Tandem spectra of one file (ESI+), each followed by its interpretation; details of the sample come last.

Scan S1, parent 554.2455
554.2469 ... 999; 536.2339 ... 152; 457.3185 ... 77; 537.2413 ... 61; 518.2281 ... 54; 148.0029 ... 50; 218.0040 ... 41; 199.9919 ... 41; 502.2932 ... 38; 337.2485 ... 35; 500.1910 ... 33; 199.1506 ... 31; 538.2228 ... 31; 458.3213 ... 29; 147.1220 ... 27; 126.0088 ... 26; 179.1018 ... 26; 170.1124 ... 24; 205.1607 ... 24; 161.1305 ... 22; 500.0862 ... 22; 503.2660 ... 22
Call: Tentative composition C29H36N3O8+. This scan alone may not settle the call. Confidence 0.71. RT = 261 s

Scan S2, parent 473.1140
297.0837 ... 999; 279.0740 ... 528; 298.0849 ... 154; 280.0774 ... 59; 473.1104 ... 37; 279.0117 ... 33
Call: Likely formula C20H19F3N2O8 ([M+H]+, ion C20H20F3N2O8+). Confidence 0.73. RT = 262 s

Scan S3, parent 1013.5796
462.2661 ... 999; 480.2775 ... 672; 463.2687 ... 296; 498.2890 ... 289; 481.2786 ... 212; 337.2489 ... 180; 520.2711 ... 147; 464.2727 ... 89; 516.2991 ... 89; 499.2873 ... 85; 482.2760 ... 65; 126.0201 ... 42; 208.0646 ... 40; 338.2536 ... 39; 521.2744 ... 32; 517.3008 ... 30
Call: Tentative composition C52H89N2O13S2+. Another ion of the same compound would help confirm this. Confidence 0.88. RT = 262 s

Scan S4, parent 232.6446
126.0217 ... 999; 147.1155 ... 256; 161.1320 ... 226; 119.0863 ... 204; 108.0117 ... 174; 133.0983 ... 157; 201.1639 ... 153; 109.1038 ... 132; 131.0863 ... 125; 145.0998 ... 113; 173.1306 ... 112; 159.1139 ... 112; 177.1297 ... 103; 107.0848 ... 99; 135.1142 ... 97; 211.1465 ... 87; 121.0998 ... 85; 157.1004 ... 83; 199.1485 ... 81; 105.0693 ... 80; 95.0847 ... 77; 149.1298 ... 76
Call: Not annotated. RT = 272 s

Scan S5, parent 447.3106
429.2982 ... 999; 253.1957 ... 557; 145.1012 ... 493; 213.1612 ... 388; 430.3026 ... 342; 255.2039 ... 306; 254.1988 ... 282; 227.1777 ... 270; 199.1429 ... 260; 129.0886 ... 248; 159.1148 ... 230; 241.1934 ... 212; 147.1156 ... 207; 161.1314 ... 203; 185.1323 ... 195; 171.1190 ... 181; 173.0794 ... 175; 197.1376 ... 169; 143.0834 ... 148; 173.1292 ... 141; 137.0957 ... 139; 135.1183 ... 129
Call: Ion formula C27H43O5+; adduct and structure open. This scan alone may not settle the call. RT = 278 s

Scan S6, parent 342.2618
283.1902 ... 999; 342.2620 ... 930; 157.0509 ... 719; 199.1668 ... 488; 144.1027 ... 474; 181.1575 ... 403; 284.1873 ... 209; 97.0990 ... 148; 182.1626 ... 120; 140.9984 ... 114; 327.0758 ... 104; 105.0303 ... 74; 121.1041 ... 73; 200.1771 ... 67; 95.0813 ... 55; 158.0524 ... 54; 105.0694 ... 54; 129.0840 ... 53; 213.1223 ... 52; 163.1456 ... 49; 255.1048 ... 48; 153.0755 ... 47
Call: Tentative composition C19H36NO4+. This scan alone may not settle the call. RT = 284 s

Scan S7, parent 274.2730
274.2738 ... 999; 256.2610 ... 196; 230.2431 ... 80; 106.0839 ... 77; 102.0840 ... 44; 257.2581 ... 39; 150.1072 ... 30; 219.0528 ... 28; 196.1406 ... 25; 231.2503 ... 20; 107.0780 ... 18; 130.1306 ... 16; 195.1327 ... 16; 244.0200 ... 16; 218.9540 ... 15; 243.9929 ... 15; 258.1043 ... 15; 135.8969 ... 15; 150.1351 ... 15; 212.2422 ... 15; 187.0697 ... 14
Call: Likely formula C16H35NO2 ([M+H]+, ion C16H36NO2+). RT = 285 s

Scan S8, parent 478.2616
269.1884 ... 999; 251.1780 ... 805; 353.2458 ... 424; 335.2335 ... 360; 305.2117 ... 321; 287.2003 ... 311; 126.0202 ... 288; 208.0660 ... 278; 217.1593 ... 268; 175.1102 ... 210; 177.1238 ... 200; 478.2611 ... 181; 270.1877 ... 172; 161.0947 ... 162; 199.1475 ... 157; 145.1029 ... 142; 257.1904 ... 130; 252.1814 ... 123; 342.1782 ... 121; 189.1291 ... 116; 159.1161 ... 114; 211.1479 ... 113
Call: Tentative composition C26H40NO5S+. Class: Steroids and steroid derivatives. Confidence 0.86. RT = 289 s

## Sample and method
Source given for the study: animalia
Instrument: maXis
Preparation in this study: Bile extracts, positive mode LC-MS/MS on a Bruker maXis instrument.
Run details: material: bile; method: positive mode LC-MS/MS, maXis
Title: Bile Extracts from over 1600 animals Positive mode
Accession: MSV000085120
